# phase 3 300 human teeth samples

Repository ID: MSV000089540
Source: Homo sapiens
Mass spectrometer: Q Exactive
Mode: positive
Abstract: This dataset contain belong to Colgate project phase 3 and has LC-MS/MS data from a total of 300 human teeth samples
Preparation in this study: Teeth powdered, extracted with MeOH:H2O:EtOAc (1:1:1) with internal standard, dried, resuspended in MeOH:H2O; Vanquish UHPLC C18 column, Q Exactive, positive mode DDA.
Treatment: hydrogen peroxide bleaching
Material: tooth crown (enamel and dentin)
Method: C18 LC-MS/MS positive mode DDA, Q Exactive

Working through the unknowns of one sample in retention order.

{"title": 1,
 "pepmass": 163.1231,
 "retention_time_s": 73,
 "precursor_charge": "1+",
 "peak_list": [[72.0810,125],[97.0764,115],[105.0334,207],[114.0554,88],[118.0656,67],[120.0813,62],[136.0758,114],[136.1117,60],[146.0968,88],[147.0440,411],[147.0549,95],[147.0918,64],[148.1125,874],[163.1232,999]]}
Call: Composition C10H15N2+; not identified further.

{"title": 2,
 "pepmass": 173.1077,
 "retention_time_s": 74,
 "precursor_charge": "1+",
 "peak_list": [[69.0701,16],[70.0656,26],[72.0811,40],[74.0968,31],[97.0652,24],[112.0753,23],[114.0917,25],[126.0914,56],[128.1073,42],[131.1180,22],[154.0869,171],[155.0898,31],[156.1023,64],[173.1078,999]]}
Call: Low-mass fragments fit 69.0701 C5H9+. No confident formula. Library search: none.

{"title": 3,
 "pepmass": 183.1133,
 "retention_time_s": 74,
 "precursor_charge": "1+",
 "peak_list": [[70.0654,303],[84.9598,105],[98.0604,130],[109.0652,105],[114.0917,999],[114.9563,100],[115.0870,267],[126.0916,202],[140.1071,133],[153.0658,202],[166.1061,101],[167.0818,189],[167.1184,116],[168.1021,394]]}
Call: Best ion formula, uncertain: C9H15N2O2+.
Annotated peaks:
70.0654: C4H8N+
98.0604: C5H8NO+ (loss of C4H7NO)
109.0652: C7H9O+ (loss of C2H6N2O)
114.0917: C6H12NO+ (loss of C3H3NO)
115.0870: C5H11N2O+ (loss of C4H4O)
126.0916: C7H12NO+ (loss of C2H3NO)
140.1071: C8H14NO+ (loss of HNCO)
153.0658: C7H9N2O2+ (loss of C2H6)
167.0818: C8H11N2O2+ (loss of CH4)

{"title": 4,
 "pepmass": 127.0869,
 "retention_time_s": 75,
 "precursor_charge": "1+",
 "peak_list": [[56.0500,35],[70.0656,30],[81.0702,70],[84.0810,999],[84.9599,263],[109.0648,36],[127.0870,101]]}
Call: Likely formula C6H10N2O ([M+H]+, ion C6H11N2O+).
Annotated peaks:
84.0810: C5H10N+ (loss of HNCO)
127.0870: C6H11N2O+ precursor

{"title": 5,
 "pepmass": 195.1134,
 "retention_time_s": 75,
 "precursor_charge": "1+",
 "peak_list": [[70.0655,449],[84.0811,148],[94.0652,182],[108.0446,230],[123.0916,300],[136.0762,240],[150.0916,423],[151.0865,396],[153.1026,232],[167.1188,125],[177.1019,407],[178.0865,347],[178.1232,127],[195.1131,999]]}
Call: Likely formula C10H14N2O2 ([M+H]+, ion C10H15N2O2+).
Annotated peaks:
70.0655: C4H8N+
84.0811: C5H10N+
94.0652: C6H8N+
108.0446: C6H6NO+ (loss of C4H9NO)
123.0916: C7H11N2+ (loss of C3H4O2)
136.0762: C8H10NO+ (loss of C2H5NO)
150.0916: C9H12NO+ (loss of CH3NO)
151.0865: C8H11N2O+ (loss of C2H4O)
153.1026: C8H13N2O+ (loss of C2H2O)
167.1188: C9H15N2O+ (loss of CO)
177.1019: C10H13N2O+ (loss of H2O)
178.0865: C10H12NO2+ (loss of NH3)
195.1131: C10H15N2O2+ precursor
Possible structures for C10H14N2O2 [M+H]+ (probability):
Laccarin, CC(O)=C1C(O)=NC2C1=NCCC2C, p=0.09
O=C1C2CCCN2C(=O)C2CCCN12, p=0.09
other, p=0.82

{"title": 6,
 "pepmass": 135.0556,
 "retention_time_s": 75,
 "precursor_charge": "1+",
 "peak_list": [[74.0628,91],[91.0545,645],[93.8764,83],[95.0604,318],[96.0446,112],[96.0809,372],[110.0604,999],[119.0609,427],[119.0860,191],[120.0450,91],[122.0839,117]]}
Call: Composition C7H7N2O+; not identified further. A better scan would help confirm this. Some main peaks are unassigned, so the spectrum may be mixed.

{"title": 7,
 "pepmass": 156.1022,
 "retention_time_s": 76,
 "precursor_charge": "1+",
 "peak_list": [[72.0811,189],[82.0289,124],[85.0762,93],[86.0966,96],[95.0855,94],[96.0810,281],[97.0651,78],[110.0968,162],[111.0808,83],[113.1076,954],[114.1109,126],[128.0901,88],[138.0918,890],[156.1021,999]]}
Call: Likely formula C8H13NO2 ([M+H]+, ion C8H14NO2+).
Annotated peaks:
72.0811: C4H10N+ (loss of C4H4O2)
82.0289: C4H4NO+ (loss of C4H10O)
86.0966: C5H12N+ (loss of C3H2O2)
95.0855: C7H11+ (loss of CH3NO2)
96.0810: C6H10N+ (loss of C2H4O2)
97.0651: C6H9O+ (loss of C2H5NO)
110.0968: C7H12N+ (loss of CH2O2)
111.0808: C7H11O+ (loss of CH3NO)
138.0918: C8H12NO+ (loss of H2O)
156.1021: C8H14NO2+ precursor

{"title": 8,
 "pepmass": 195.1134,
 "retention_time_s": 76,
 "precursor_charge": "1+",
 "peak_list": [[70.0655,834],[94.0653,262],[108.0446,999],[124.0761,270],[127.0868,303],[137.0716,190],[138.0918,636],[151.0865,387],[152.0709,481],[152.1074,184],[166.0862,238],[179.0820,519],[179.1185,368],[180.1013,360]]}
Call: Likely formula C10H14N2O2 ([M+H]+, ion C10H15N2O2+). A better scan would help confirm this.
Annotated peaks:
70.0655: C4H8N+
94.0653: C6H8N+
108.0446: C6H6NO+ (loss of C4H9NO)
124.0761: C7H10NO+ (loss of C3H5NO)
127.0868: C6H11N2O+ (loss of C4H4O)
137.0716: C7H9N2O+ (loss of C3H6O)
138.0918: C8H12NO+ (loss of C2H3NO)
151.0865: C8H11N2O+ (loss of C2H4O)
152.0709: C8H10NO2+ (loss of C2H5N)
152.1074: C9H14NO+ (loss of HNCO)
166.0862: C9H12NO2+ (loss of CH3N)
179.0820: C9H11N2O2+ (loss of CH4)
Possible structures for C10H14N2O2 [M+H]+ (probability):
Laccarin, CC(O)=C1C(O)=NC2C1=NCCC2C, p=0.08
O=C1C2CCCN2C(=O)C2CCCN12, p=0.07
other, p=0.85

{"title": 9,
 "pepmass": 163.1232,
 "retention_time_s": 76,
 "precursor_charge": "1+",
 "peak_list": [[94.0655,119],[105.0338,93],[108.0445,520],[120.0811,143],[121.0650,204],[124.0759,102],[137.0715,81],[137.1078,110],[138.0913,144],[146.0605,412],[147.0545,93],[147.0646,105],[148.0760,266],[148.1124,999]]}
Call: Best ion formula, uncertain: C10H15N2+. Some main peaks are unassigned, so the spectrum may be mixed.

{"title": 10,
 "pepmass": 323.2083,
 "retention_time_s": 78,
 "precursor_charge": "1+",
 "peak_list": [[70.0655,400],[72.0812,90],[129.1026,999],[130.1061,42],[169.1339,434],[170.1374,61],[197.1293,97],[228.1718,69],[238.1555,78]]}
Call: Best ion formula, uncertain: C16H27N4O3+.
Annotated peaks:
70.0655: C4H8N+
72.0812: C4H10N+
129.1026: C6H13N2O+
169.1339: C9H17N2O+
197.1293: C10H17N2O2+
228.1718: C11H22N3O2+ (loss of C5H5NO)
238.1555: C12H20N3O2+ (loss of C4H7NO)

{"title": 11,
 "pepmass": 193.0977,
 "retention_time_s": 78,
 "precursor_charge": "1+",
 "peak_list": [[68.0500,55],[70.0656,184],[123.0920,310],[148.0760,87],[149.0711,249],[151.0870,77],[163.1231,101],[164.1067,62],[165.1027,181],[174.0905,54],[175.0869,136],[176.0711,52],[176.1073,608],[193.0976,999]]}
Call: Best ion formula, uncertain: C10H13N2O2+. A better scan would help confirm this.
Annotated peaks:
68.0500: C4H6N+
70.0656: C4H8N+
123.0920: C7H11N2+ (loss of C3H2O2)
148.0760: C9H10NO+ (loss of CH3NO)
149.0711: C8H9N2O+ (loss of C2H4O)
151.0870: C8H11N2O+ (loss of C2H2O)
165.1027: C9H13N2O+ (loss of CO)
175.0869: C10H11N2O+ (loss of H2O)
176.0711: C10H10NO2+ (loss of NH3)
193.0976: C10H13N2O2+ precursor
Possible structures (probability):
O=C1C2CCCN2C(=O)C2=CCCN12 as [M+H]+ (in silico), p=0.09
Pelopurin A, O=C1C2CCCN2C(=O)C2(O)CCCN12 as [M+H-H2O]+, p=0.03
other, p=0.88

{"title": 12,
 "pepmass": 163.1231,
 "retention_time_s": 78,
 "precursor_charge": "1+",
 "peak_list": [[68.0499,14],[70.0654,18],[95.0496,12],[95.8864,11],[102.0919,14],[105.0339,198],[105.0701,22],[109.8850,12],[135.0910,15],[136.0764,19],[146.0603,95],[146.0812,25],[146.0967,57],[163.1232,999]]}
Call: Best ion formula, uncertain: C10H15N2+. A better scan would help confirm this.

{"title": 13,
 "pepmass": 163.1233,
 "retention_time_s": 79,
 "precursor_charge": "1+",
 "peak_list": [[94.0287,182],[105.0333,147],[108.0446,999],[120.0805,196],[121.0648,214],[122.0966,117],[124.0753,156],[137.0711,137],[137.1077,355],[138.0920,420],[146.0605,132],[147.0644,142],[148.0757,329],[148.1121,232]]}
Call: Composition C10H15N2+; not identified further. A better scan would help confirm this. Some main peaks are unassigned, so the spectrum may be mixed.

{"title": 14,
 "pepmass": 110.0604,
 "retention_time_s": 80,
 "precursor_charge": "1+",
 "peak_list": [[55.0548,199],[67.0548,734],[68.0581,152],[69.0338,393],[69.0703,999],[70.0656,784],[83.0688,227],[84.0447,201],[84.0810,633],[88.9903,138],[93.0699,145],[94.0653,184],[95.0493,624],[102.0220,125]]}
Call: Composition C6H8NO+; not identified further.

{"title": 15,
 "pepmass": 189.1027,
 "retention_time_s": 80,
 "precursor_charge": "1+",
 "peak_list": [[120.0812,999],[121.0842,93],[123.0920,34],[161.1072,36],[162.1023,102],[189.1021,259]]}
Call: Composition C11H13N2O+; not identified further. A better scan would help confirm this.
Annotated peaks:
120.0812: C8H10N+ (loss of C3H3NO)
189.1021: C11H13N2O+ precursor

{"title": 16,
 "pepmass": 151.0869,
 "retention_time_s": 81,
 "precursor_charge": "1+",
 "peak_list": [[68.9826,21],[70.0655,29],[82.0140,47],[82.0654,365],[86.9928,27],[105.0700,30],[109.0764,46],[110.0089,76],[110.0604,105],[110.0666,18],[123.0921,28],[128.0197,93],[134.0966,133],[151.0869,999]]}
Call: Likely formula C8H10N2O ([M+H]+, ion C8H11N2O+).
Annotated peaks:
70.0655: C4H8N+ (loss of C4H3NO)
82.0654: C5H8N+ (loss of C3H3NO)
109.0764: C6H9N2+ (loss of C2H2O)
110.0604: C6H8NO+ (loss of C2H3N)
123.0921: C7H11N2+ (loss of CO)
151.0869: C8H11N2O+ precursor

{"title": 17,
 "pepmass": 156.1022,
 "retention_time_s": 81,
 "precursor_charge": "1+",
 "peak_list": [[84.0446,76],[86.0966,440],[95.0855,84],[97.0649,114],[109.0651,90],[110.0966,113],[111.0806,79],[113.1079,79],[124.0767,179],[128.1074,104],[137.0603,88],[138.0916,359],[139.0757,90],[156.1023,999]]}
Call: Likely formula C8H13NO2 ([M+H]+, ion C8H14NO2+).
Annotated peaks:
84.0446: C4H6NO+ (loss of C4H8O)
86.0966: C5H12N+ (loss of C3H2O2)
95.0855: C7H11+ (loss of CH3NO2)
97.0649: C6H9O+ (loss of C2H5NO)
109.0651: C7H9O+ (loss of CH5NO)
110.0966: C7H12N+ (loss of CH2O2)
111.0806: C7H11O+ (loss of CH3NO)
124.0767: C7H10NO+ (loss of CH4O)
128.1074: C7H14NO+ (loss of CO)
138.0916: C8H12NO+ (loss of H2O)
139.0757: C8H11O2+ (loss of NH3)
156.1023: C8H14NO2+ precursor

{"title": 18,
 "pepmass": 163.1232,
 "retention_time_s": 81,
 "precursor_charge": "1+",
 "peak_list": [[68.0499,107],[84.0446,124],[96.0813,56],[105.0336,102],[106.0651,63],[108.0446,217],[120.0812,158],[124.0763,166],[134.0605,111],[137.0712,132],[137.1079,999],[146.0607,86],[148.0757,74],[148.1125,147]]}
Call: Composition C10H15N2+; not identified further. A better scan would help confirm this.
Annotated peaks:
68.0499: C4H6N+ (loss of C6H9N)
96.0813: C6H10N+ (loss of C4H5N)
106.0651: C7H8N+ (loss of C3H7N)
120.0812: C8H10N+ (loss of C2H5N)
137.1079: C8H13N2+ (loss of C2H2)

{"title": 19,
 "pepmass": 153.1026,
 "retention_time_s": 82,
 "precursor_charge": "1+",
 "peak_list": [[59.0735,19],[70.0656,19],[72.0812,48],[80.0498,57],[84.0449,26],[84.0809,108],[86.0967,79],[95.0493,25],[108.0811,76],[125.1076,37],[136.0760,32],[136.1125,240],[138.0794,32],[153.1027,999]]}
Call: Likely formula C8H12N2O ([M+H]+, ion C8H13N2O+).
Annotated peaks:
70.0656: C4H8N+ (loss of C4H5NO)
72.0812: C4H10N+ (loss of C4H3NO)
80.0498: C5H6N+ (loss of C3H7NO)
84.0449: C4H6NO+ (loss of C4H7N)
84.0809: C5H10N+ (loss of C3H3NO)
86.0967: C5H12N+ (loss of C3HNO)
95.0493: C6H7O+ (loss of C2H6N2)
108.0811: C7H10N+ (loss of CH3NO)
125.1076: C7H13N2+ (loss of CO)
136.0760: C8H10NO+ (loss of NH3)
138.0794: C7H10N2O+•
153.1027: C8H13N2O+ precursor

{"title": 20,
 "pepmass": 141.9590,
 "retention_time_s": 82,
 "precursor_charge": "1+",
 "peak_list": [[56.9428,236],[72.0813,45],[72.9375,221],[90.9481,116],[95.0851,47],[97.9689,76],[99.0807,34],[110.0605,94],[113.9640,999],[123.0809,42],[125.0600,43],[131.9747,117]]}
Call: Likely iron adduct ion: FeC3H4NO2+.

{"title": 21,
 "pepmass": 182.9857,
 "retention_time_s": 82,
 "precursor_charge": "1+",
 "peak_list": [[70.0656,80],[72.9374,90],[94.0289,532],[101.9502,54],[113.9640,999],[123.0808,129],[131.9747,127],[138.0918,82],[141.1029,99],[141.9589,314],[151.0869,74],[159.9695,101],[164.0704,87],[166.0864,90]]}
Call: Likely iron adduct ion: FeC5H7N2O2+.

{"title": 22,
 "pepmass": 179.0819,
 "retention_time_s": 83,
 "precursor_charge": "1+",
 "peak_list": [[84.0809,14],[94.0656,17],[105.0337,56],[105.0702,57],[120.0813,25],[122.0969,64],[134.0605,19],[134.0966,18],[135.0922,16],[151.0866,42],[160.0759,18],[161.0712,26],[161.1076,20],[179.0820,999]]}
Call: Best ion formula, uncertain: C9H11N2O2+.
Annotated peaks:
94.0656: C6H8N+ (loss of C3H3NO2)
105.0337: C7H5O+ (loss of C2H6N2O)
105.0702: C8H9+ (loss of CH2N2O2)
120.0813: C8H10N+ (loss of CHNO2)
134.0605: C8H8NO+ (loss of CH3NO)
135.0922: C8H11N2+ (loss of CO2)
151.0866: C8H11N2O+ (loss of CO)
161.0712: C9H9N2O+ (loss of H2O)
179.0820: C9H11N2O2+ precursor

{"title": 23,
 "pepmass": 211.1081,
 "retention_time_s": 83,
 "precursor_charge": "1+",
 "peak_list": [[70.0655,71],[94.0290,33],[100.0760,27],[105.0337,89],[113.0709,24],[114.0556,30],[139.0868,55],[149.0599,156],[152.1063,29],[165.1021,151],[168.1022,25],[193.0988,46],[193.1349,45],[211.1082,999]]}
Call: Likely formula C10H14N2O3 ([M+H]+, ion C10H15N2O3+).
Annotated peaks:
70.0655: C4H8N+
94.0290: C5H4NO+
100.0760: C5H10NO+
105.0337: C7H5O+
113.0709: C5H9N2O+ (loss of C5H6O2)
114.0556: C5H8NO2+ (loss of C5H7NO)
139.0868: C7H11N2O+ (loss of C3H4O2)
149.0599: C9H9O2+ (loss of CH6N2O)
165.1021: C9H13N2O+ (loss of CH2O2)
168.1022: C9H14NO2+ (loss of HNCO)
211.1082: C10H15N2O3+ precursor
Possible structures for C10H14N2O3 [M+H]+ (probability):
Cyclic-Pro-hyp, O=C1C2CC(O)CN2C(=O)C2CCCN12, p=0.04
3-methyl-2-(1H-pyrrole-2-carbonylamino)butanoic acid, CC(C)C(NC(=O)c1ccc[nH]1)C(=O)O, p=0.04
Pelopurin A, O=C1C2CCCN2C(=O)C2(O)CCCN12, p=0.03
other, p=0.89

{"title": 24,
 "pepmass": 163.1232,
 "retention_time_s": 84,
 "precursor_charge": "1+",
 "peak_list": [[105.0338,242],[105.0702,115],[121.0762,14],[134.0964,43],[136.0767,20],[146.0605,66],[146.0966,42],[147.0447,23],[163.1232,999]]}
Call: Best ion formula, uncertain: C10H15N2+. Possibly formed in the source.

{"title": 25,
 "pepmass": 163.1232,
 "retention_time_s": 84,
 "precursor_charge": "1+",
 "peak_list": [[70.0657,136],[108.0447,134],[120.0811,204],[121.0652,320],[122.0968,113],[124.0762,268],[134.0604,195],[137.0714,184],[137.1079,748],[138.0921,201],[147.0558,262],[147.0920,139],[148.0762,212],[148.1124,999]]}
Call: Composition C10H15N2+; not identified further.

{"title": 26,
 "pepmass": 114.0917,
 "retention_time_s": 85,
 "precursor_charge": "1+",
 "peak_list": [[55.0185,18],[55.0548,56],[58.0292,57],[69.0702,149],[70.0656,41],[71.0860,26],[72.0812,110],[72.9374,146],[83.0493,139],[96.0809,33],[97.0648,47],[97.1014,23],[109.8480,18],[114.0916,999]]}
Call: [M+H]+ of C6H11NO; best candidate, uncertain: Caprolactam, OC1=NCCCCC1.
Annotated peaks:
55.0185: C3H3O+ (loss of C3H9N)
55.0548: C4H7+ (loss of C2H5NO)
58.0292: C2H4NO+ (loss of C4H8)
69.0702: C5H9+ (loss of CH3NO)
70.0656: C4H8N+ (loss of C2H4O)
71.0860: C5H11+ (loss of HNCO)
72.0812: C4H10N+ (loss of C2H2O)
83.0493: C5H7O+ (loss of CH5N)
96.0809: C6H10N+ (loss of H2O)
97.0648: C6H9O+ (loss of NH3)
114.0916: C6H12NO+ precursor
Possible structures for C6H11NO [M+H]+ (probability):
Caprolactam, OC1=NCCCCC1, p=0.55
other, p=0.45

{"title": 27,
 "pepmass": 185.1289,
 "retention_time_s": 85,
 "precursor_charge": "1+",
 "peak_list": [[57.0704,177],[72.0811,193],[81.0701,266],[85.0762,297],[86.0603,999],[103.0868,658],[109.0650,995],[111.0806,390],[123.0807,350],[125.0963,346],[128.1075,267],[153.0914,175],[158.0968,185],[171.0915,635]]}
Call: Composition C9H17N2O2+; not identified further. A better scan would help confirm this.
Annotated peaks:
57.0704: C4H9+
72.0811: C4H10N+
81.0701: C6H9+
85.0762: C4H9N2+
86.0603: C4H8NO+ (loss of C5H9NO)
103.0868: C4H11N2O+ (loss of C5H6O)
109.0650: C7H9O+ (loss of C2H8N2O)
111.0806: C7H11O+ (loss of C2H6N2O)
123.0807: C8H11O+ (loss of CH6N2O)
125.0963: C8H13O+ (loss of CH4N2O)
128.1075: C7H14NO+ (loss of C2H3NO)

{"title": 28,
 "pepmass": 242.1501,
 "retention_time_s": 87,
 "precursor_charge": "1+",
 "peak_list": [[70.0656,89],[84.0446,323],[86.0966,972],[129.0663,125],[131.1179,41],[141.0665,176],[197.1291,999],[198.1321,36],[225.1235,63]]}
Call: Tentatively CC(C)CC1NC(=O)C(CCC(N)=O)NC1=O or a related isomer (C11H19N3O3, [M+H]+). Class: Carboxylic acids and derivatives.
Annotated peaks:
70.0656: C4H8N+
84.0446: C4H6NO+
86.0966: C5H12N+
129.0663: C5H9N2O2+
131.1179: C6H15N2O+
141.0665: C6H9N2O2+
197.1291: C10H17N2O2+ (loss of CH3NO)
225.1235: C11H17N2O3+ (loss of NH3)
Possible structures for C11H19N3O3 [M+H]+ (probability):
CC(C)CC1NC(=O)C(CCC(N)=O)NC1=O, p=0.51
CC(C)CC(NC(=O)C1CCC(=O)N1)C(N)=O, p=0.14
other, p=0.35

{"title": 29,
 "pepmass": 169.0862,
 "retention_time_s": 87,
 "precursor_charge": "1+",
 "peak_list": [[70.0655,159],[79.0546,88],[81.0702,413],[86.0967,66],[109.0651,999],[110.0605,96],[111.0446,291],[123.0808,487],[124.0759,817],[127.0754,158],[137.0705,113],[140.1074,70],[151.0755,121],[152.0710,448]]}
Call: Mass differences fit H2O to 151.0755, C2H2O to 127.0754, CH2O2 to 123.0808, C2H4O2 to 109.0651. Low-mass fragments fit 127.0754 C7H11O2+, 124.0759 C7H10NO+, 123.0808 C8H11O+, 111.0446 C6H7O2+, 110.0605 C6H8NO+, 109.0651 C7H9O+, 81.0702 C6H9+, 79.0546 C6H7+. No confident formula. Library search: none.
